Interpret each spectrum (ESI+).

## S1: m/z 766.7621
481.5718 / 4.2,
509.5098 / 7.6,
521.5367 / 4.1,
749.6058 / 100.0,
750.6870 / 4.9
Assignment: Best ion formula, uncertain: C49H100NO4+. A better scan would help confirm this. Some main peaks are unassigned, so the spectrum may be mixed. Elutes at 29.1 min.

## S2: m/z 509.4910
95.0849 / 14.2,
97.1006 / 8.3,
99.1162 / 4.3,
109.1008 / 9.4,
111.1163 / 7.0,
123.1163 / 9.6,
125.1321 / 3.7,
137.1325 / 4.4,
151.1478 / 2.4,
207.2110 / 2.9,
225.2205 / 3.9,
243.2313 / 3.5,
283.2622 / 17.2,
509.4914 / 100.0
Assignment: Best ion formula, uncertain: C33H65O3+. Elutes at 29.1 min.
Annotated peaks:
509.4914 C33H65O3+ (precursor)
283.2622 C18H35O2+
243.2313 C15H31O2+
225.2205 C15H29O+
151.1478 C11H19+
137.1325 C10H17+
125.1321 C9H17+
123.1163 C9H15+
111.1163 C8H15+
109.1008 C8H13+
99.1162 C7H15+
97.1006 C7H13+
95.0849 C7H11+

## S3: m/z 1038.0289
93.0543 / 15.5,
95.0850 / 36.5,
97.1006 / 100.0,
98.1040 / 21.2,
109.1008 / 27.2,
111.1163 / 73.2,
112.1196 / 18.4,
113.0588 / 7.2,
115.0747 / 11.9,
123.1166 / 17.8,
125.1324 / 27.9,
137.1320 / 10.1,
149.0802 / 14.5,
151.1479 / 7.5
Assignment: Small ions: 151.1479 C11H19+, 137.1320 C10H17+, 125.1324 C9H17+, 123.1166 C9H15+, 111.1163 C8H15+, 109.1008 C8H13+, 97.1006 C7H13+, 95.0850 C7H11+, 93.0543 C3H9O3+. No confident formula. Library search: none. Elutes at 29.1 min.

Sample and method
Source given for the study: soil microbial community
Instrument: LTQ Orbitrap Velos Pro
Time: 90 min after wet-up
Material: arid grassland soil
Method: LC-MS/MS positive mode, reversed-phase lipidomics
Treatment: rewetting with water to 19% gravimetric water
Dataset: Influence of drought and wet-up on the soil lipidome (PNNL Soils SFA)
